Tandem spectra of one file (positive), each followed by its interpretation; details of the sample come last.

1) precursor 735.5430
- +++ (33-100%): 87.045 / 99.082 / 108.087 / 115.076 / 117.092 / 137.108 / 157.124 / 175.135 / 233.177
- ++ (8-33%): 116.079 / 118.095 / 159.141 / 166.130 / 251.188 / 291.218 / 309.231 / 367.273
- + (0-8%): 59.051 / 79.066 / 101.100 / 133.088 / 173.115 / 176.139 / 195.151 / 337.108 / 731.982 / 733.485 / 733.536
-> Tentative composition C42H76N2O6P+. This scan alone may not settle the call. (p = 0.85). Elutes at 9.4 min.
Peak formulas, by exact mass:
59.051: C3H7O+
87.045: C4H7O2+
99.082: C6H11O+
115.076: C6H11O2+
117.092: C6H13O2+
157.124: C9H17O2+

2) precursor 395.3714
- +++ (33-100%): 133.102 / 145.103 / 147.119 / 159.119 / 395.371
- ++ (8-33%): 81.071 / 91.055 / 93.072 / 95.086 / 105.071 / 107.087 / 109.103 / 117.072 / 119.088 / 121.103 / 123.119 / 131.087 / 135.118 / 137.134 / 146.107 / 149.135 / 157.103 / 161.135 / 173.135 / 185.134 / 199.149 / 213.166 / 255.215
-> Tentative composition C29H47+. Class: Steroids and steroid derivatives. This scan alone may not settle the call. (p = 0.86). Elutes at 9.2 min.
Candidates, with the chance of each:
Ikshusterol, CCC(CCC(C)C1CCC2C3C(O)C=C4CC(O)CCC4(C)C3CCC12C)C(C)C as [M+H-2H2O]+ (0.15)
Stigmast-4-ene-3,6-diol, CCC(CCC(C)C1CCC2C3CC(O)C4=CC(O)CCC4(C)C3CCC12C)C(C)C as [M+H-2H2O]+ (0.04)
CCC(CCC(C)C1CCC2C3C=CC4=CC=CCC4(C)C3CCC12C)C(C)C as [M+H]+ (0.03)
not listed (0.78)
Peak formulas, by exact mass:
81.071: C6H9+
91.055: C7H7+
95.086: C7H11+
105.071: C8H9+
107.087: C8H11+
109.103: C8H13+
117.072: C9H9+
119.088: C9H11+
121.103: C9H13+
123.119: C9H15+
131.087: C10H11+
133.102: C10H13+
135.118: C10H15+
137.134: C10H17+
145.103: C11H13+
147.119: C11H15+
149.135: C11H17+
157.103: C12H13+
185.134: C14H17+
199.149: C15H19+ (loss of C14H28)
213.166: C16H21+ (loss of C13H26)
395.371: C29H47+ precursor

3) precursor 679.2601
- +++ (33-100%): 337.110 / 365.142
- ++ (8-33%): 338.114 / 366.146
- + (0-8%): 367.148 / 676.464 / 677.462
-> Ranked ion formulas (unconfirmed): C33H43O15+ (score 0.38, explains 72%). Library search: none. Elutes at 8.8 min.

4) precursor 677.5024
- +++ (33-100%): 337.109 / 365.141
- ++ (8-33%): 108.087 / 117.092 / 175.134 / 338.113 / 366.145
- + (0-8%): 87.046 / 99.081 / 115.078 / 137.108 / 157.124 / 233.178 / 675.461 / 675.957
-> Tentative composition C37H70N2NaO7+. This scan alone may not settle the call. Elutes at 9.0 min.

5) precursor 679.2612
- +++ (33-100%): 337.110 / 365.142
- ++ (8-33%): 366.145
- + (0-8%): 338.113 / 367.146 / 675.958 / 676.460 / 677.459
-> Ranked ion formulas (unconfirmed): C33H43O15+ (score 0.41, explains 81%). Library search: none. Elutes at 8.8 min.

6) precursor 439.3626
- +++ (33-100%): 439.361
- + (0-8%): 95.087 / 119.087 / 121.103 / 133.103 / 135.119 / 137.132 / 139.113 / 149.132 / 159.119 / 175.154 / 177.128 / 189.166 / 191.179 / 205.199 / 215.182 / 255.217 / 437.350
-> Ion C30H47O2+, likely [M+H]+ of C30H46O2; structure open. Class: Prenol lipids. This scan alone may not settle the call. (p = 0.75). Elutes at 9.1 min.
Candidates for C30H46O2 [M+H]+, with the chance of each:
Olean-12-ene-3,11-dione, CC1(C)CCC2(C)CCC3(C)C(=CC(=O)C4C5(C)CCC(=O)C(C)(C)C5CCC43C)C2C1 (0.06)
CC1CCC2(C)CCC3(C)C(=CC(=O)C4C5(C)CCC(=O)C(C)(C)C5CCC43C)C2C1C (0.04)
CC1(CO)CCC2(C)CCC3(C)C(=CC(=O)C4C5(C)CC=CC(C)(C)C5CCC43C)C2C1 (0.03)
not listed (0.87)
Peak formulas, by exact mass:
95.087: C7H11+
119.087: C9H11+
121.103: C9H13+
133.103: C10H13+
135.119: C10H15+
137.132: C10H17+
139.113: C9H15O+
149.132: C11H17+
177.128: C12H17O+
189.166: C14H21+
191.179: C14H23+
215.182: C16H23+
439.361: C30H47O2+ precursor

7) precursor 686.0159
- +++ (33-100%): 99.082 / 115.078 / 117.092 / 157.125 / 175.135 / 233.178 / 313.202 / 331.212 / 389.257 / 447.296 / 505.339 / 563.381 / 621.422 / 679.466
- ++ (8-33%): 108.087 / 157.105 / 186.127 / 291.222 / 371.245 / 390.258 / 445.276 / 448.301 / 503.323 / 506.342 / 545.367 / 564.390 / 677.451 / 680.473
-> Formula: undetermined. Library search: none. Elutes at 9.0 min.

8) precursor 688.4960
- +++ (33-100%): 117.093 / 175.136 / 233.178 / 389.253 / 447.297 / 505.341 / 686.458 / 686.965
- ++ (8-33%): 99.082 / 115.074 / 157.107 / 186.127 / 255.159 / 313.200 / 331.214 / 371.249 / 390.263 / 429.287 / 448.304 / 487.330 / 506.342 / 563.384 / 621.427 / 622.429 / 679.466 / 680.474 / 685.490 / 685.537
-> Tentative composition C37H70NO10+. This ion alone may not settle the call. (p = 0.53). Elutes at 9.0 min.
Peak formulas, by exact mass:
99.082: C6H11O+
115.074: C6H11O2+
117.093: C6H13O2+
186.127: C13H16N+
255.159: C14H23O4+
313.200: C17H29O5+
331.214: C17H31O6+
389.253: C20H37O7+
429.287: C23H41O7+
447.297: C23H43O8+
487.330: C26H47O8+
505.341: C26H49O9+ (loss of C11H21NO)
563.384: C29H55O10+ (loss of C8H15N)
622.429: C35H60NO8+ (loss of C2H10O2)

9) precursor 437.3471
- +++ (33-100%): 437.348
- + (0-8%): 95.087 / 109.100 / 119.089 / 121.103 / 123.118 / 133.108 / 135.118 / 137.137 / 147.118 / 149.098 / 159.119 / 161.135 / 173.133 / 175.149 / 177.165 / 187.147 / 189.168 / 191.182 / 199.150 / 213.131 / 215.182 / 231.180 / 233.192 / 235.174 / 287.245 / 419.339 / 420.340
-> Ion formula C30H45O2+; adduct and structure open. This scan alone may not settle the call. (p = 0.90). Elutes at 8.9 min.
Peak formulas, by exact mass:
95.087: C7H11+
109.100: C8H13+
121.103: C9H13+
123.118: C9H15+
135.118: C10H15+
147.118: C11H15+
149.098: C10H13O+
159.119: C12H15+
173.133: C13H17+
175.149: C13H19+
177.165: C13H21+
187.147: C14H19+
191.182: C14H23+
199.150: C15H19+
215.182: C16H23+
233.192: C16H25O+

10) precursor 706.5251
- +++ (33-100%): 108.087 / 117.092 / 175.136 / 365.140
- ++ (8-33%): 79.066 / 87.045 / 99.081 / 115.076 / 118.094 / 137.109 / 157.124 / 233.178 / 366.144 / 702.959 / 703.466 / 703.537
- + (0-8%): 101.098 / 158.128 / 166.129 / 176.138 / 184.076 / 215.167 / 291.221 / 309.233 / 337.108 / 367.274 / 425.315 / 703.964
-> By mass alone: 157.124 C9H17O2+, 137.109 C8H13N2+, 87.045 C4H7O2+. Formula: undetermined. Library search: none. Elutes at 9.2 min.

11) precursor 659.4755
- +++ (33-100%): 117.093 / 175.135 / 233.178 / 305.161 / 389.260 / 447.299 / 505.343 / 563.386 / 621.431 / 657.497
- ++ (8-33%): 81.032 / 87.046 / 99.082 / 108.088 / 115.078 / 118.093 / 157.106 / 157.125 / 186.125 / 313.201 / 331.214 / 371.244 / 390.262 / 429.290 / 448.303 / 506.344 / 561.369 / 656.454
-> By mass alone: 99.082 C6H11O+. Formula: undetermined. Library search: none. Elutes at 8.8 min.

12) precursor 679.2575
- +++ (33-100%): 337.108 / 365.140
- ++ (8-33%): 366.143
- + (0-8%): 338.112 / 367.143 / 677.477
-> Ranked ion formulas (unconfirmed): C33H43O15+ (score 0.29, explains 94%); C31H44NaO15+ (score 0.10, explains 94%). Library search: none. Elutes at 9.4 min.

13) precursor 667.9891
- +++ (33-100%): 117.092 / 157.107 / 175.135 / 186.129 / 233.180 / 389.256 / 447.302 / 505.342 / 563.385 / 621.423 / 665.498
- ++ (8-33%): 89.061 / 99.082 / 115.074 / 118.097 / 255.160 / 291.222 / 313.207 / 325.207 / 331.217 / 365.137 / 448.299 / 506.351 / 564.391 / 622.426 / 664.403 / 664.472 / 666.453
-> By mass alone: 99.082 C6H11O+, 89.061 C4H9O2+. Formula: undetermined. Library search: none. Elutes at 8.8 min.

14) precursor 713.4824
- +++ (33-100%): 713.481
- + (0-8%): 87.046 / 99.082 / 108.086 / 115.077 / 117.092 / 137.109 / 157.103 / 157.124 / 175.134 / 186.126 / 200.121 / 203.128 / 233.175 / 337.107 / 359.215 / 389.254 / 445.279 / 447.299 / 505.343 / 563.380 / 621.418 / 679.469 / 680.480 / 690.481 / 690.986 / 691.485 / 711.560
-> By mass alone: 137.109 C8H13N2+, 87.046 C4H7O2+. Formula: undetermined. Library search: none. Elutes at 9.4 min.

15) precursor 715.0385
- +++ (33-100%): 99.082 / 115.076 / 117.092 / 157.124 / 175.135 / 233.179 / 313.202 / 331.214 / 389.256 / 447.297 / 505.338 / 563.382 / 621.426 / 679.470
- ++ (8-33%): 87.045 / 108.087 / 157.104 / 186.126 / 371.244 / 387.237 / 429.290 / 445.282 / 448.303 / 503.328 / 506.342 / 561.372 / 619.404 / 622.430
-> By mass alone: 87.045 C4H7O2+. Formula: undetermined. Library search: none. Elutes at 9.3 min.

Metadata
Organism: Homo sapiens
Acquired on: maXis
Preparation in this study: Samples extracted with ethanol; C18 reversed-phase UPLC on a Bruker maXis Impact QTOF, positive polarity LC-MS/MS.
This injection: material: oral cavity swab; method: C18 RP-UPLC maXis Impact positive mode; clinical group: healthy late preterm infant
